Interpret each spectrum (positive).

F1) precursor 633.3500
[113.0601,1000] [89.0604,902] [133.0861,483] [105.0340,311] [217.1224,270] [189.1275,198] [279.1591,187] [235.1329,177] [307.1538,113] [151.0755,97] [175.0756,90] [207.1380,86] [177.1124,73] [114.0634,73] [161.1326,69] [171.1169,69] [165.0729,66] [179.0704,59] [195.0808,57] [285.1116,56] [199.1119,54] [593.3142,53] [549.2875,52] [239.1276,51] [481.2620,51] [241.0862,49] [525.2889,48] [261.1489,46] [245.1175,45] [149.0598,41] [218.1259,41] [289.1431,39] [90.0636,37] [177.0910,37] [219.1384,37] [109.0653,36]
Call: Candidate ion formulas, none certain: C31H53O13+ 0.68. If right, neutral C31H52O13, [M+H]+. Under C31H53O13+: fragment formulas: 307.1538 C17H23O5+, 279.1591 C16H23O4+, 261.1489 C16H21O3+, 245.1175 C15H17O3+, 241.0862 C15H13O3+, 239.1276 C13H19O4+, 235.1329 C14H19O3+, 217.1224 C14H17O2+, 207.1380 C13H19O2+, 199.1119 C14H15O+, 195.0808 C14H11O+, 189.1275 C13H17O+, 179.0704 C10H11O3+, 177.1124 C8H17O4+, 175.0756 C11H11O2+, 171.1169 C13H15+, 161.1326 C12H17+, 151.0755 C9H11O2+, 149.0598 C9H9O2+, 113.0601 C6H9O2+, 105.0340 C7H5O+, 89.0604 C4H9O2+. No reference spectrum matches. Eluted at 766 s.

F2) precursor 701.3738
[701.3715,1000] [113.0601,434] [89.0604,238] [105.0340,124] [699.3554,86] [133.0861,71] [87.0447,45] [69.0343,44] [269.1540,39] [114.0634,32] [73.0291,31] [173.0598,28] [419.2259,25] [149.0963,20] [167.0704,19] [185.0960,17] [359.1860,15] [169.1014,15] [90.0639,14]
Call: By mass alone: 113.0601 C6H9O2+, 89.0604 C4H9O2+, 87.0447 C4H7O2+, 73.0291 C3H5O2+, 69.0343 C4H5O+. Candidate ion formulas, none certain: C30H57N2O16+ 0.20; C33H58NaO14+ 0.17. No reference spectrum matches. Eluted at 767 s.

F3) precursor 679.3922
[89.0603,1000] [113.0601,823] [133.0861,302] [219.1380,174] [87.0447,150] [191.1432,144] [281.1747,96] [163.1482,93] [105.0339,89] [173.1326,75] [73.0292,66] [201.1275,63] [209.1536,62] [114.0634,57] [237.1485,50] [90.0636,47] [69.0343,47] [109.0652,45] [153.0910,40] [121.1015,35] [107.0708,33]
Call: Candidate ion formulas, none certain: C33H59O14+ 0.59. If right, neutral C33H58O14, [M+H]+. Under C33H59O14+: assigned ions: 281.1747 C16H25O4+, 237.1485 C14H21O3+, 219.1380 C14H19O2+, 209.1536 C13H21O2+, 201.1275 C14H17O+, 191.1432 C13H19O+, 173.1326 C13H17+, 163.1482 C12H19+, 153.0910 C9H13O2+, 113.0601 C6H9O2+, 109.0652 C7H9O+, 105.0339 C7H5O+, 89.0603 C4H9O2+, 87.0447 C4H7O2+, 73.0292 C3H5O2+, 69.0343 C4H5O+. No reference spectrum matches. Eluted at 767 s.

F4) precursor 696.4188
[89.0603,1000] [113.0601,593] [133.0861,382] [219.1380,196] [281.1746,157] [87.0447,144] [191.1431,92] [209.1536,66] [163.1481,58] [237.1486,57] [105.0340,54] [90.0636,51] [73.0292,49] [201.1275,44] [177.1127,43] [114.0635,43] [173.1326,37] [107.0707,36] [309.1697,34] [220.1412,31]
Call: Candidate ion formulas, none certain: C33H62NO14+ 0.57. If right, neutral C33H58O14, [M+NH4]+. Under C33H62NO14+: peaks explained: 281.1746 C16H25O4+, 237.1486 C14H21O3+, 219.1380 C14H19O2+, 209.1536 C13H21O2+, 201.1275 C14H17O+, 191.1431 C13H19O+, 177.1127 C8H17O4+, 163.1481 C12H19+, 113.0601 C6H9O2+, 105.0340 C7H5O+, 89.0603 C4H9O2+, 87.0447 C4H7O2+, 73.0292 C3H5O2+. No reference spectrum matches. Eluted at 768 s.

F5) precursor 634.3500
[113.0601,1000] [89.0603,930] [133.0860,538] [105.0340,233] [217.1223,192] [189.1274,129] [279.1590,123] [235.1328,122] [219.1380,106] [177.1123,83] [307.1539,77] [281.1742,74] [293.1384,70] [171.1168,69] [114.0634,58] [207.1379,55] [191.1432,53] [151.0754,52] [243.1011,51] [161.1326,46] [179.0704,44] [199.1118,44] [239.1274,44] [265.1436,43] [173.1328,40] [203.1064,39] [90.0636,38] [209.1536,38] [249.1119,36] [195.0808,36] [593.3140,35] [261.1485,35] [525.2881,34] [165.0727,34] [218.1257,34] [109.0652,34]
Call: By mass alone: 171.1168 C13H15+, 113.0601 C6H9O2+, 89.0603 C4H9O2+. No confident formula. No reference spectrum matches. Eluted at 768 s.

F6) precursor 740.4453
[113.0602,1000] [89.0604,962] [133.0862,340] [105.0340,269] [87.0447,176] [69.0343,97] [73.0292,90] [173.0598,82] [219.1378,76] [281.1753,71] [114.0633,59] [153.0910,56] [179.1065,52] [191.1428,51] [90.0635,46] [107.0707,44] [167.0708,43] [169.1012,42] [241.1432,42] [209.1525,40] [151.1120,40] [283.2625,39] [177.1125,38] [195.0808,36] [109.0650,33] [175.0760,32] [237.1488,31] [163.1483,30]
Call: By mass alone: 113.0602 C6H9O2+, 89.0604 C4H9O2+, 87.0447 C4H7O2+, 73.0292 C3H5O2+, 69.0343 C4H5O+. Candidate ion formulas, none certain: C35H66NO15+ 0.46. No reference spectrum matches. Eluted at 769 s.

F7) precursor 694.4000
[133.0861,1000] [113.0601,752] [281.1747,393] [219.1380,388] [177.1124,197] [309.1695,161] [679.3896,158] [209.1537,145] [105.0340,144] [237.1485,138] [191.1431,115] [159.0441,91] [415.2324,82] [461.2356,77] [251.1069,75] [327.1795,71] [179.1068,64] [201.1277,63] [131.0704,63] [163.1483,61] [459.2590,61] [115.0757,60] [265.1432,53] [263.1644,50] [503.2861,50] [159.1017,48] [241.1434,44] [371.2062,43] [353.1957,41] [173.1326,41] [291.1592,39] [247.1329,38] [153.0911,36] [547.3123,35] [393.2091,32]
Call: Candidate ion formulas, none certain: C37H60NO9S+ 0.53; C33H60NO14+ 0.25. Under C37H60NO9S+: assigned ions: 503.2861 C29H43O5S+, 461.2356 C26H37O5S+, 327.1795 C21H27OS+, 281.1747 C16H25O4+, 265.1432 C15H21O4+, 263.1644 C16H23O3+, 251.1069 C17H15O2+, 241.1434 C13H21O4+, 237.1485 C14H21O3+, 219.1380 C14H19O2+, 209.1537 C13H21O2+, 201.1277 C14H17O+, 191.1431 C13H19O+, 179.1068 C11H15O2+, 173.1326 C13H17+, 163.1483 C12H19+, 159.1017 C8H15O3+, 159.0441 C10H7O2+, 131.0704 C6H11O3+, 115.0757 C6H11O2+, 113.0601 C6H9O2+, 105.0340 C7H5O+. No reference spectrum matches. Eluted at 769 s.

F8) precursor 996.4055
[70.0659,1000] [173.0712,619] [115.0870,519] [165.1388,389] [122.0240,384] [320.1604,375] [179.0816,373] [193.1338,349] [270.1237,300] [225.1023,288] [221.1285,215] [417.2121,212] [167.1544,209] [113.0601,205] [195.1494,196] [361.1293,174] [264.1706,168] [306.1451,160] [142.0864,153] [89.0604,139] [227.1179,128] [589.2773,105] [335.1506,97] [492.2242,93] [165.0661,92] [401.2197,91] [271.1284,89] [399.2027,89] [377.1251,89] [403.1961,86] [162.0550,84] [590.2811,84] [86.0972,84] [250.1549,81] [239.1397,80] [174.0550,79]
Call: By mass alone: 167.1544 C10H19N2+, 165.1388 C10H17N2+, 115.0870 C5H11N2O+, 113.0601 C6H9O2+, 89.0604 C4H9O2+, 86.0972 C5H12N+, 70.0659 C4H8N+. No confident formula. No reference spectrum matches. Eluted at 772 s.

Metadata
Species: Theonella swinhoei
Instrument: Q Exactive
Sample: strain: yellow chemotype
Project: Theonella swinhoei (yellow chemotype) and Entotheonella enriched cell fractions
